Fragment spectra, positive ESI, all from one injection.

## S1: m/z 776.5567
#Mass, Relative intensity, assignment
184.0398, 3, 
294.2704, 3, 
385.2494, 35, C21H38O4P+
392.2565, 100, 
733.5081, 2, 
758.5403, 17, 
Result: Likely the lipid PE 40:5 (C45H80NO8P, [M+H-H2O]+). A better scan would help confirm this. Confidence 0.71. RT 1285 s.

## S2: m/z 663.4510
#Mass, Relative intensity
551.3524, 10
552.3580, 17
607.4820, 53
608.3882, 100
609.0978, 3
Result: The ion is C42H64O4P+. A better scan would help confirm this. Some main peaks are unassigned, so the spectrum may be mixed. RT 1271 s.

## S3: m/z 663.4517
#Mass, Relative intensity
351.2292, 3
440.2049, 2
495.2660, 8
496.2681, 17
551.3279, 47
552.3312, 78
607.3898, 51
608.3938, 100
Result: Best ion formula, uncertain: C42H64O4P+. RT 1296 s.

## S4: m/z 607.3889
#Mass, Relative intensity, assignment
383.1402, 3, 
439.2026, 25, C26H32O4P+ loss of C12H24
495.2651, 100, C30H40O4P+ loss of C8H16
551.3282, 26, C34H48O4P+ loss of C4H8
607.3903, 2, C38H56O4P+ precursor
Result: C38H56O4P+; most likely C38H55O4P as [M+H]+. No structure assigned. Likely class: Organic phosphoric acids and derivatives. Confidence 0.88. RT 1261 s.
Candidates for C38H55O4P [M+H]+, with the chance of each: 0.16 CC(C)(C)c1ccc(OP(=O)(Oc2ccc(C(C)(C)C)cc2C(C)(C)C)Oc2ccc(C(C)(C)C)cc2C(C)(C)C)cc1 (in silico); 0.04 (2-tert-butylphenyl) bis(2,4-ditert-butylphenyl) phosphate, CC(C)(C)c1ccc(OP(=O)(Oc2ccccc2C(C)(C)C)Oc2ccc(C(C)(C)C)cc2C(C)(C)C)c(C(C)(C)C)c1; 0.80 something else

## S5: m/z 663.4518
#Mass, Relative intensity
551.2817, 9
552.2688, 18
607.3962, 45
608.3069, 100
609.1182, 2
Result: The ion is C42H64O4P+. A better scan would help confirm this. Some main peaks are unassigned, so the spectrum may be mixed. RT 1280 s.

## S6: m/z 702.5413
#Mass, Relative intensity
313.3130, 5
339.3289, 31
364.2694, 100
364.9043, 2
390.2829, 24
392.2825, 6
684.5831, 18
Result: The ion is C39H77NO7P+. A better scan would help confirm this. RT 1293 s.

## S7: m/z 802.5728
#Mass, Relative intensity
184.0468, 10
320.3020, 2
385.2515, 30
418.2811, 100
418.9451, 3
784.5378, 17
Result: The ion is C47H81NO7P+. A better scan would help confirm this. RT 1281 s.

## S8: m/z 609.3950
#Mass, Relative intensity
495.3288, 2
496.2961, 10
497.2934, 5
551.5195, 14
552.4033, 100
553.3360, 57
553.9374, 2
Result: Best ion formula, uncertain: C38H56O4P+. The selected precursor is its M+2 isotope peak. RT 1260 s.

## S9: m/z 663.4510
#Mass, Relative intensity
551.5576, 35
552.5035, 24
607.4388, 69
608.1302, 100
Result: The ion is C42H64O4P+. A better scan would help confirm this. Some main peaks are unassigned, so the spectrum may be mixed. RT 1251 s.

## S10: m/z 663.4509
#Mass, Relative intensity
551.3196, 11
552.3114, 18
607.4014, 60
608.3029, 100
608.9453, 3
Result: The ion is C42H64O4P+. A better scan would help confirm this. Some main peaks are unassigned, so the spectrum may be mixed. RT 1261 s.

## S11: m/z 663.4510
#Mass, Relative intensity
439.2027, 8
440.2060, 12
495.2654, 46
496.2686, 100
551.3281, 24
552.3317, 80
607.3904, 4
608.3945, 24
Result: [M+H]+ of C42H63O4P, probably Tris(2,4-di-tert-butylphenyl)phosphate, CC(C)(C)c1ccc(OP(=O)(Oc2ccc(C(C)(C)C)cc2C(C)(C)C)Oc2ccc(C(C)(C)C)cc2C(C)(C)C)c(C(C)(C)C)c1. RT 1271 s.

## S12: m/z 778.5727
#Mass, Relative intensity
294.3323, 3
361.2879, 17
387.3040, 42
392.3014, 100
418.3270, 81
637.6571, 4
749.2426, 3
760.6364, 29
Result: The ion is C45H81NO7P+. A better scan would help confirm this. RT 1307 s.

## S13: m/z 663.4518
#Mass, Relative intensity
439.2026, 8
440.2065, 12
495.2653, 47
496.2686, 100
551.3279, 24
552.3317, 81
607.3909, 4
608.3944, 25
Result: [M+H]+ of C42H63O4P, probably Tris(2,4-di-tert-butylphenyl)phosphate, CC(C)(C)c1ccc(OP(=O)(Oc2ccc(C(C)(C)C)cc2C(C)(C)C)Oc2ccc(C(C)(C)C)cc2C(C)(C)C)c(C(C)(C)C)c1. RT 1279 s.

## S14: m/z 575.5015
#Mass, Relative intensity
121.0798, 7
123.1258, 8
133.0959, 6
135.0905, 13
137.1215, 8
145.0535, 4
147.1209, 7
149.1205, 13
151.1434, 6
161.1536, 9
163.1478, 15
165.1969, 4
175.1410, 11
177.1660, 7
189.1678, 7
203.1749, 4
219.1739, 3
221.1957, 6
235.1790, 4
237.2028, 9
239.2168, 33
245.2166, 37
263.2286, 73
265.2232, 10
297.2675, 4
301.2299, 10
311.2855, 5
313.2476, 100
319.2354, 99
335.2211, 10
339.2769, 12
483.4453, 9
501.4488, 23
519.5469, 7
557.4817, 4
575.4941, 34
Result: The ion is C37H67O4+. A better scan would help confirm this. Some main peaks are unassigned, so the spectrum may be mixed. RT 1330 s.

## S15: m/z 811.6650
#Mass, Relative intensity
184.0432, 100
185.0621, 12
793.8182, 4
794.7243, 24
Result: Likely the lipid SM 42:3;O2 (C47H91N2O6P, [M+H]+). A better scan would help confirm this. Confidence 0.75. RT 1322 s.

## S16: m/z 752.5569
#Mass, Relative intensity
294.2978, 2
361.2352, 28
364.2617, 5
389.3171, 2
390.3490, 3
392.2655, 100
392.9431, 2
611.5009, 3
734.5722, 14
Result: Best ion formula, uncertain: C43H79NO7P+. RT 1286 s.

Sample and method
Organism: Homo sapiens
Material: plasma
Method: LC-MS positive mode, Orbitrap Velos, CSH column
Extract: modified Folch chloroform/methanol
Project: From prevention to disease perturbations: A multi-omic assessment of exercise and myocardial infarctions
